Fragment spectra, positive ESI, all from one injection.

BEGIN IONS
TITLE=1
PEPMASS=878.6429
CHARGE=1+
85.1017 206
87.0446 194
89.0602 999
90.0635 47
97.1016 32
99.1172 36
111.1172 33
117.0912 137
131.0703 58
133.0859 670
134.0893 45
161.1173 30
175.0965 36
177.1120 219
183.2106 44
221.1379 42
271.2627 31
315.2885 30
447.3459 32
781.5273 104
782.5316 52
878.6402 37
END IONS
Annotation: Likely formula C43H88O16 ([M+NH4]+, ion C43H92NO16+). RT = 5.5 min.
Chance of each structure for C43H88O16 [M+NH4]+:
CCCCCCCCCCCCCOCCOCCOCCOCCOCCOCCOCCOCCOCCOCCOCCOCCOCCOCCOCCO: 36%
CC(C)CCCCCCCCCCOCCOCCOCCOCCOCCOCCOCCOCCOCCOCCOCCOCCOCCOCCOCCO: 7%
something else: 57%
Peak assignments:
878.6402: C43H92NO16+ (precursor)
221.1379: C10H21O5+
183.2106: C13H27+
177.1120: C8H17O4+
133.0859: C6H13O3+
131.0703: C6H11O3+
117.0912: C6H13O2+
89.0602: C4H9O2+
87.0446: C4H7O2+
85.1017: C6H13+

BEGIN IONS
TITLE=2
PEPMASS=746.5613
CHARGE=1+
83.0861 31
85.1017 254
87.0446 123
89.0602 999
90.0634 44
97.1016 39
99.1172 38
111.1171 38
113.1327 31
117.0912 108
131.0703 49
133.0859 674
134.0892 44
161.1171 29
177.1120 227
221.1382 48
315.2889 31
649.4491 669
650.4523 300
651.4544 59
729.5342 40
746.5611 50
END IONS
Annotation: Likely formula C37H76O13 ([M+NH4]+, ion C37H80NO13+). RT = 5.5 min.
Chance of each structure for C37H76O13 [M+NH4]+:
CCCCCCCCCCCCCOCCOCCOCCOCCOCCOCCOCCOCCOCCOCCOCCOCCO: 37%
CC(C)CCCCCCCCCCOCCOCCOCCOCCOCCOCCOCCOCCOCCOCCOCCOCCO: 4%
something else: 59%
Peak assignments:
746.5611: C37H80NO13+ (precursor)
221.1382: C10H21O5+
177.1120: C8H17O4+
133.0859: C6H13O3+
131.0703: C6H11O3+
117.0912: C6H13O2+
89.0602: C4H9O2+
87.0446: C4H7O2+
85.1017: C6H13+

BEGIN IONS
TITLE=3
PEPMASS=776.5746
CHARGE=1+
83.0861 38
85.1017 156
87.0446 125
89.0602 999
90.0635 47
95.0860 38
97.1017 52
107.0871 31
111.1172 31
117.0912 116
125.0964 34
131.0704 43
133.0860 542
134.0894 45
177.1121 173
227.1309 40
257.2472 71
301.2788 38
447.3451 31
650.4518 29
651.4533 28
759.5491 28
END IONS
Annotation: Likely formula C38H78O14 ([M+NH4]+, ion C38H82NO14+). RT = 5.5 min.
Chance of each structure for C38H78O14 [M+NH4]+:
CCCCCCCCCCCCOCCOCCOCCOCCOCCOCCOCCOCCOCCOCCOCCOCCOCCO: 30%
something else: 70%
Peak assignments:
257.2472: C16H33O2+
177.1121: C8H17O4+
133.0860: C6H13O3+
131.0704: C6H11O3+
117.0912: C6H13O2+
97.1017: C7H13+
89.0602: C4H9O2+
87.0446: C4H7O2+
85.1017: C6H13+

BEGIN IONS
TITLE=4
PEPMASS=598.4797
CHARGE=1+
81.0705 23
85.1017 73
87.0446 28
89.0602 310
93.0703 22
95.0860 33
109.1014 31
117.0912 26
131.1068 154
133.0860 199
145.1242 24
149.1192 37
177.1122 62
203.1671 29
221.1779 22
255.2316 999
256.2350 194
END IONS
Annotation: By mass alone: 133.0860 C6H13O3+, 131.1068 C7H15O2+, 89.0602 C4H9O2+, 85.1017 C6H13+. Formula: undetermined. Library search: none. RT = 5.6 min

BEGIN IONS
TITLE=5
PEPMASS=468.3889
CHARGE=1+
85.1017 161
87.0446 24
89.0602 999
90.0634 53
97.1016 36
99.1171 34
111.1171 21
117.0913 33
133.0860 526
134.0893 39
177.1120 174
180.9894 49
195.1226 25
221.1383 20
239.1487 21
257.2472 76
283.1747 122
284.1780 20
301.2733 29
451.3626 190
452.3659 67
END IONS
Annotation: Likely formula C24H50O7 ([M+NH4]+, ion C24H54NO7+). RT = 5.5 min.
Chance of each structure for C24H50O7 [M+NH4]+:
Hexaethylene glycol monododecyl ether, CCCCCCCCCCCCOCCOCCOCCOCCOCCOCCO: 38%
CCCCCCCCCCC(C)OCCOCCOCCOCCOCCOCCO (in silico): 5%
something else: 57%
Peak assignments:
451.3626: C24H51O7+ (loss of NH3)
283.1747: C12H27O7+ (loss of C12H27N)
257.2472: C16H33O2+
85.1017: C6H13+

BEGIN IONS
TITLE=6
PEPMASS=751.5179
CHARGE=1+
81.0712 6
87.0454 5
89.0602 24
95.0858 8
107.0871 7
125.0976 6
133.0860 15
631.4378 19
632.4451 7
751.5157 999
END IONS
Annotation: Likely formula C37H76O13 ([M+Na]+, ion C37H76NaO13+). Another ion of the same compound would help confirm this. RT = 5.5 min.
Peak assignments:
751.5157: C37H76NaO13+ (precursor)
631.4378: C32H64NaO10+ (loss of C5H12O3)
133.0860: C6H13O3+
95.0858: C7H11+
89.0602: C4H9O2+

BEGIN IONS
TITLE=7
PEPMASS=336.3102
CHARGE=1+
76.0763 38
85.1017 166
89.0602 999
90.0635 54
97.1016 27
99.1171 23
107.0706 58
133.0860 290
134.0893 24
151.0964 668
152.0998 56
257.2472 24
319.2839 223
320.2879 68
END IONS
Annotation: [M+NH4]+ of C18H38O4; probably Triethylene Glycol Monododecyl Ether, CCCCCCCCCCCCOCCOCCOCCO or a near isomer. RT = 5.6 min.
Chance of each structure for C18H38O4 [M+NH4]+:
Triethylene Glycol Monododecyl Ether, CCCCCCCCCCCCOCCOCCOCCO: 72%
2-[2-[2-(10-methylundecoxy)ethoxy]ethoxy]ethanol, CC(C)CCCCCCCCCOCCOCCOCCO: 6%
2-[2-[2-(3-methylundecoxy)ethoxy]ethoxy]ethanol, CCCCCCCCC(C)CCOCCOCCOCCO: 5%
2-[2-[2-(9-methylundecoxy)ethoxy]ethoxy]ethanol, CCC(C)CCCCCCCCOCCOCCOCCO: 4%
2-[2-[2-(5-methylundecoxy)ethoxy]ethoxy]ethanol, CCCCCCC(C)CCCCOCCOCCOCCO: 3%
something else: 10%
Peak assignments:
319.2839: C18H39O4+ (loss of NH3)
151.0964: C6H15O4+ (loss of C12H27N)
107.0706: C4H11O3+
85.1017: C6H13+

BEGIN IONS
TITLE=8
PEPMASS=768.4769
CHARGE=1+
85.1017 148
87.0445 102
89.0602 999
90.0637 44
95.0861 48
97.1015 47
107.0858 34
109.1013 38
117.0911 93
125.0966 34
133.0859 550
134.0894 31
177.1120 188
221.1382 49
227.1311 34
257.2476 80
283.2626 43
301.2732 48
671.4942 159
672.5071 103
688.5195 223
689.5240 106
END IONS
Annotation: Likely formula C34H70O15S ([M+NH4]+, ion C34H74NO15S+). RT = 5.5 min.
Chance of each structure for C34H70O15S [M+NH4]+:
CCCCCCCCCCCCOCCOCCOCCOCCOCCOCCOCCOCCOCCOCCOCCOS(=O)(=O)O: 47%
something else: 53%
Peak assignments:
671.4942: C34H71O12+ (loss of H3NO3S)
301.2732: C18H37O3+
283.2626: C18H35O2+
257.2476: C16H33O2+
221.1382: C10H21O5+
177.1120: C8H17O4+
133.0859: C6H13O3+
117.0911: C6H13O2+
97.1015: C7H13+
95.0861: C7H11+
89.0602: C4H9O2+
87.0445: C4H7O2+
85.1017: C6H13+

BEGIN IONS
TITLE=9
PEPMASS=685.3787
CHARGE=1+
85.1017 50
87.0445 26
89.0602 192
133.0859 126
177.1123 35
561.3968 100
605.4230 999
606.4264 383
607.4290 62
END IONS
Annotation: Likely formula C30H62O13S ([M+Na]+, ion C30H62NaO13S+). RT = 5.5 min.
Chance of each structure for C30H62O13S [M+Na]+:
CCCCCCCCCCCCOCCOCCOCCOCCOCCOCCOCCOCCOCCOS(=O)(=O)O: 48%
something else: 52%
Peak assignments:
605.4230: C30H62NaO10+ (loss of SO3)
561.3968: C28H58NaO9+ (loss of C2H4O4S)
133.0859: C6H13O3+
89.0602: C4H9O2+
85.1017: C6H13+

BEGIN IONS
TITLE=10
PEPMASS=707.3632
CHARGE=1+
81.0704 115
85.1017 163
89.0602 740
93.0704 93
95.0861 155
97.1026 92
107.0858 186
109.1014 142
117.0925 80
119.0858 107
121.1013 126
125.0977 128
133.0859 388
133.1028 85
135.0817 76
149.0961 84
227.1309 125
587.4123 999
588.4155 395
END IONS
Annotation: By mass alone: 149.0961 C10H13O+, 133.0859 C6H13O3+, 121.1013 C9H13+, 119.0858 C9H11+, 109.1014 C8H13+, 107.0858 C8H11+, 95.0861 C7H11+, 93.0704 C7H9+, 89.0602 C4H9O2+, 85.1017 C6H13+, 81.0704 C6H9+. Formula: undetermined. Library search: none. RT = 5.5 min

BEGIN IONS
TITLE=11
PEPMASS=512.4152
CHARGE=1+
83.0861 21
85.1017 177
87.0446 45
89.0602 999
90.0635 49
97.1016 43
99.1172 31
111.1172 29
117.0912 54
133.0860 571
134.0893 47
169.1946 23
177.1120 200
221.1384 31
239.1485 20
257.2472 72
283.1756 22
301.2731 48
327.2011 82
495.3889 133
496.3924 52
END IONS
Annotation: [M+NH4]+ of C26H54O8; probably Dodecylheptaglycol, CCCCCCCCCCCCOCCOCCOCCOCCOCCOCCOCCO or a near isomer. Likely class: Organooxygen compounds. RT = 5.5 min.
Chance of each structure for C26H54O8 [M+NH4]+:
Dodecylheptaglycol, CCCCCCCCCCCCOCCOCCOCCOCCOCCOCCOCCO: 70%
something else: 30%
Peak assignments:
495.3889: C26H55O8+ (loss of NH3)
327.2011: C14H31O8+ (loss of C12H27N)
257.2472: C16H33O2+
177.1120: C8H17O4+
133.0860: C6H13O3+
117.0912: C6H13O2+
97.1016: C7H13+
89.0602: C4H9O2+
87.0446: C4H7O2+
85.1017: C6H13+

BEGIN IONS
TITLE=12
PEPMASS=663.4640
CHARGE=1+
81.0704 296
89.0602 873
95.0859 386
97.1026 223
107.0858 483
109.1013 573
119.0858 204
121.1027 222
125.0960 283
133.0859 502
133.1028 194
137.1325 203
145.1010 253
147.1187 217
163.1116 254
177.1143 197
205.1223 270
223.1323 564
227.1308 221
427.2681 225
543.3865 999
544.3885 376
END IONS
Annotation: [M+Na]+ of C33H68O11; a weak lead is C13-Alcohol-10-ethoxylate, CCCCCCCCCCCCCOCCOCCOCCOCCOCCOCCOCCOCCOCCOCCO or something close to it. Another ion of the same compound would help confirm this. RT = 5.5 min.
Peak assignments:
543.3865: C28H56NaO8+ (loss of C5H12O3)
223.1323: C13H19O3+
205.1223: C13H17O2+
163.1116: C11H15O+
145.1010: C11H13+
137.1325: C10H17+
133.0859: C6H13O3+
119.0858: C9H11+
109.1013: C8H13+
107.0858: C8H11+
95.0859: C7H11+
89.0602: C4H9O2+
81.0704: C6H9+

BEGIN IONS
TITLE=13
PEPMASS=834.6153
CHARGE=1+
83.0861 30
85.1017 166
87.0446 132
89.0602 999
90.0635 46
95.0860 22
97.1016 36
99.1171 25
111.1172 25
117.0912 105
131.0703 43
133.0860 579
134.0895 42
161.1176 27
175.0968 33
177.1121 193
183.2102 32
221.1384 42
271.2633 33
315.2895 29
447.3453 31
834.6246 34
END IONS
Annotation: [M+NH4]+ of C41H84O15; a weak lead is CCCCCCCCCCCCCOCCOCCOCCOCCOCCOCCOCCOCCOCCOCCOCCOCCOCCOCCO or something close to it. RT = 5.6 min.
Chance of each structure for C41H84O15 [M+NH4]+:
CCCCCCCCCCCCCOCCOCCOCCOCCOCCOCCOCCOCCOCCOCCOCCOCCOCCOCCO: 37%
CC(C)CCCCCCCCCCOCCOCCOCCOCCOCCOCCOCCOCCOCCOCCOCCOCCOCCOCCO: 5%
something else: 58%
Peak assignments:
834.6246: C41H88NO15+ (precursor)
221.1384: C10H21O5+
177.1121: C8H17O4+
133.0860: C6H13O3+
131.0703: C6H11O3+
117.0912: C6H13O2+
89.0602: C4H9O2+
87.0446: C4H7O2+
85.1017: C6H13+

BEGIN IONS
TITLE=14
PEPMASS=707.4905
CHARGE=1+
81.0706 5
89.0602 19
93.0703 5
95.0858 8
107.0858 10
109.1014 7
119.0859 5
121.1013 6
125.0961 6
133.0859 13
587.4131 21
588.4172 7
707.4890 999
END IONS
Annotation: Best ion formula, uncertain: C35H72NaO12+. Another ion of the same compound would help confirm this. RT = 5.5 min.
Peak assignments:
707.4890: C35H72NaO12+ (precursor)
587.4131: C30H60NaO9+ (loss of C5H12O3)
133.0859: C6H13O3+
121.1013: C9H13+
119.0859: C9H11+
109.1014: C8H13+
107.0858: C8H11+
95.0858: C7H11+
93.0703: C7H9+
89.0602: C4H9O2+
81.0706: C6H9+

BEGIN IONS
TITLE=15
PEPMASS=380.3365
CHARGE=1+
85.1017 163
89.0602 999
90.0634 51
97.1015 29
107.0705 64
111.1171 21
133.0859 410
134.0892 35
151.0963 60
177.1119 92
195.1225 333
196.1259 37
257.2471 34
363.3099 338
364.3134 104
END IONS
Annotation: [M+NH4]+ of C20H42O5; probably 3,6,9,12-Tetraoxatetracosan-1-ol, CCCCCCCCCCCCOCCOCCOCCOCCO or a near isomer. RT = 5.5 min.
Chance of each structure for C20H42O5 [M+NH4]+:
3,6,9,12-Tetraoxatetracosan-1-ol, CCCCCCCCCCCCOCCOCCOCCOCCO: 82%
2-[2-[2-[2-(3-methylundecoxy)ethoxy]ethoxy]ethoxy]ethanol, CCCCCCCCC(C)CCOCCOCCOCCOCCO: 6%
something else: 12%
Peak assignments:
363.3099: C20H43O5+ (loss of NH3)
195.1225: C8H19O5+ (loss of C12H27N)
151.0963: C6H15O4+
107.0705: C4H11O3+
85.1017: C6H13+

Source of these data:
Listed for the study as a whole: Homo sapiens, environmental samples
Acquired on: Orbitrap (Q-Exactive)
Preparation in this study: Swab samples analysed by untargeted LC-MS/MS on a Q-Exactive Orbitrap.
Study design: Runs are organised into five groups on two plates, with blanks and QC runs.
Material: swab
